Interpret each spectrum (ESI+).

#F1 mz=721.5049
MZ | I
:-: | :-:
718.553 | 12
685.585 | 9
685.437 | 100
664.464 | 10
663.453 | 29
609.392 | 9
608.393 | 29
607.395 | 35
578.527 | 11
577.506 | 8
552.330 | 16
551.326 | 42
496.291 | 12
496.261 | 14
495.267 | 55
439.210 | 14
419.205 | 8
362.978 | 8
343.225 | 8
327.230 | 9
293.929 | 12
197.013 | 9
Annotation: Tentative composition C44H70N2O4P+. This ion alone may not settle the call. Observed at 11.6 min.
Fragment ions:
  419.205: C22H32N2O4P+
  439.210: C25H32N2O3P+
  495.267: C30H40O4P+
  496.261: C29H39NO4P+
  551.326: C34H48O4P+ (C10H22N2 lost)
  577.506: C39H65N2O+ (C5H5O3P lost)
  578.527: C40H68NO+ (C4H2NO3P lost)
  607.395: C38H56O4P+ (C6H14N2 lost)
  608.393: C37H55NO4P+ (C7H15N lost)
  663.453: C42H64O4P+ (C2H6N2 lost)

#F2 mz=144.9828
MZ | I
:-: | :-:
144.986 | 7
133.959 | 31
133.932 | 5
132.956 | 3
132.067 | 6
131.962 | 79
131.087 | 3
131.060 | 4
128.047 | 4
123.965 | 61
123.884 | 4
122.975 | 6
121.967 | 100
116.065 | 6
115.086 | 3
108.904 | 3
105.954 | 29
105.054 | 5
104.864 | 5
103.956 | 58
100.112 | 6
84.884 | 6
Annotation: Reads as inorganic or metal-containing ion. Observed at 14.0 min.

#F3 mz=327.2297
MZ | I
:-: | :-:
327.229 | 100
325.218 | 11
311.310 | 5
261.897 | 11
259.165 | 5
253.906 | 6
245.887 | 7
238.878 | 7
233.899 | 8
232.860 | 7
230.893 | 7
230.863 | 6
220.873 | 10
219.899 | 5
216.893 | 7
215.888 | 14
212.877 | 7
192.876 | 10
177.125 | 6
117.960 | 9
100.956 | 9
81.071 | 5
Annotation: Precursor loses C5H8 to 259.165. By mass alone: 81.071 C6H9+. Formula: undetermined. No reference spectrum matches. Observed at 12.7 min.

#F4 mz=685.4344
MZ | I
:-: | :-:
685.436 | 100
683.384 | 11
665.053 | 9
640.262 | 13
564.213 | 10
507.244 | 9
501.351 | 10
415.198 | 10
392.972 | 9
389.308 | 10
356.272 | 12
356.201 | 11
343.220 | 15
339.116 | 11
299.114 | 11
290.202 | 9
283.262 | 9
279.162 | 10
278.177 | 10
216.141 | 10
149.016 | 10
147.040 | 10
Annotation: Tentative composition C42H63NaO4P+. This ion alone may not settle the call. Observed at 11.5 min.

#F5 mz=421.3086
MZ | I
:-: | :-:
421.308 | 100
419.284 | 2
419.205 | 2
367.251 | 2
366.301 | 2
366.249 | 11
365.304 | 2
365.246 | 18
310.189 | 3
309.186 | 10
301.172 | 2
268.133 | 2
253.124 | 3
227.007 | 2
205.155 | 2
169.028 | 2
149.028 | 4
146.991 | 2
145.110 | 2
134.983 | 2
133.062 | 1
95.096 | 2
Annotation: Precursor loses C4H8 to 365.246. Formula: undetermined. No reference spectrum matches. Observed at 10.2 min.

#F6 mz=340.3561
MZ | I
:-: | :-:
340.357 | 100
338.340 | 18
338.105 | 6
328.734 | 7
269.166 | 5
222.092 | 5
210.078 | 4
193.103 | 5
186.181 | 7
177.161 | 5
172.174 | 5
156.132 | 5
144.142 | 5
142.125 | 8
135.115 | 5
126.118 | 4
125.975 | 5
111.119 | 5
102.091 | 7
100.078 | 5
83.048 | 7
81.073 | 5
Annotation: By mass alone: 142.125 C8H16NO+, 100.078 C5H10NO+. Formula: undetermined. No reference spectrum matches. Observed at 10.2 min.

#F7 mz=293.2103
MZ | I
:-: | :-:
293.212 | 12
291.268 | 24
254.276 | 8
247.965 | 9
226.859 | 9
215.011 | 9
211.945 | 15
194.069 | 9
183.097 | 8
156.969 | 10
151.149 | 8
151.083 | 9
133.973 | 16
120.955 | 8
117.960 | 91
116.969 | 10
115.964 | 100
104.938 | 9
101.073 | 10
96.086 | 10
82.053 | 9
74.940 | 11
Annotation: By mass alone: 151.149 C11H19+, 101.073 C4H9N2O+. Formula: undetermined. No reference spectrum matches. Observed at 12.0 min.

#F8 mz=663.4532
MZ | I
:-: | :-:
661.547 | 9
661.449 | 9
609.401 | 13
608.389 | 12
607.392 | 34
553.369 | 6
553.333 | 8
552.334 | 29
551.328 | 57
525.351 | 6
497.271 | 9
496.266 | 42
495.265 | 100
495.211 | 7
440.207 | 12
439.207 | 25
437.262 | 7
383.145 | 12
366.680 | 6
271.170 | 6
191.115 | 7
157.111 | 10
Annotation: Likely Tris(2,4-di-tert-butylphenyl)phosphate, CC(C)(C)c1ccc(OP(=O)(Oc2ccc(C(C)(C)C)cc2C(C)(C)C)Oc2ccc(C(C)(C)C)cc2C(C)(C)C)c(C(C)(C)C)c1 (C42H63O4P, [M+H]+). Likely class: Organic phosphoric acids and derivatives. Observed at 11.6 min.
Chance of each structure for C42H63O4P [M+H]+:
  Tris(2,4-di-tert-butylphenyl)phosphate, CC(C)(C)c1ccc(OP(=O)(Oc2ccc(C(C)(C)C)cc2C(C)(C)C)Oc2ccc(C(C)(C)C)cc2C(C)(C)C)c(C(C)(C)C)c1 (80%)
  not listed (20%)
Fragment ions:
  383.145: C22H24O4P+
  439.207: C26H32O4P+
  495.265: C30H40O4P+ (C12H24 lost)
  525.351: C33H50O3P+ (C9H14O lost)
  551.328: C34H48O4P+ (C8H16 lost)
  607.392: C38H56O4P+ (C4H8 lost)
  609.401: C38H58O4P+ (C4H6 lost)

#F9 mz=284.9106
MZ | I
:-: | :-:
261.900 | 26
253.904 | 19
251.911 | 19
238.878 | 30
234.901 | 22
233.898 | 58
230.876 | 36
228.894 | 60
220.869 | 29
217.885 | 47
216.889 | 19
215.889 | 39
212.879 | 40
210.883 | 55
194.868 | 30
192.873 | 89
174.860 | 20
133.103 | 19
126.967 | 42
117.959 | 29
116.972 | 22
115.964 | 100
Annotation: Reads as inorganic or metal-containing ion. Observed at 10.8 min.

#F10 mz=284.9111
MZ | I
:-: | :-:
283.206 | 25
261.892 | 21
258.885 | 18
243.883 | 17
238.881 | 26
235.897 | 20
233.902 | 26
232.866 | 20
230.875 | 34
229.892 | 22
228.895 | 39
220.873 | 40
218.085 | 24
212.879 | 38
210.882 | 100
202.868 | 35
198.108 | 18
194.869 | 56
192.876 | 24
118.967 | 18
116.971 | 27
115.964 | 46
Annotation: Reads as inorganic or metal-containing ion. A better scan would help confirm this. Observed at 12.5 min.

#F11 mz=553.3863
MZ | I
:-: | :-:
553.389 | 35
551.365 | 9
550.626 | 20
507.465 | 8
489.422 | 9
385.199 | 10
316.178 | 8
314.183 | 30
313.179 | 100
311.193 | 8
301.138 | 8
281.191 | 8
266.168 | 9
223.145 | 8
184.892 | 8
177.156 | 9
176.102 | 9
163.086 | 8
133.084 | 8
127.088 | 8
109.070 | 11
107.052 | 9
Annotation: [M+Na]+ of C33H54O5; a weak lead is vitamin e succinate, Cc1c(C)c2c(c(C)c1OC(=O)CCC(=O)O)CCC(C)(CCCC(C)CCCC(C)CCCC(C)C)O2 or something close to it. A better scan would help confirm this. Observed at 10.3 min.
Chance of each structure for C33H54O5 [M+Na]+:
  vitamin e succinate, Cc1c(C)c2c(c(C)c1OC(=O)CCC(=O)O)CCC(C)(CCCC(C)CCCC(C)CCCC(C)C)O2 (57%)
  CC(=O)Oc1c(C)c(C)c2c(c1C)CC(OC(C)=O)C(C)(CCCC(C)CCCC(C)CCCC(C)C)O2 (9%)
  CC(=O)OCC(=O)Oc1c(C)c(C)c2c(c1C)CCC(C)(CCCC(C)CCCC(C)CCCC(C)C)O2 (4%)
  not listed (30%)
Fragment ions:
  301.138: C16H22NaO4+
  385.199: C21H30NaO5+ (C12H24 lost)
  553.389: precursor

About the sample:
Source given for the study: environmental samples
MS platform: maXis
Preparation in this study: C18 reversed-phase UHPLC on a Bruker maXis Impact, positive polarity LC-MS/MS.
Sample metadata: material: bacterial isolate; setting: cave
Project: Cave Bacteria Metabolic Profiling
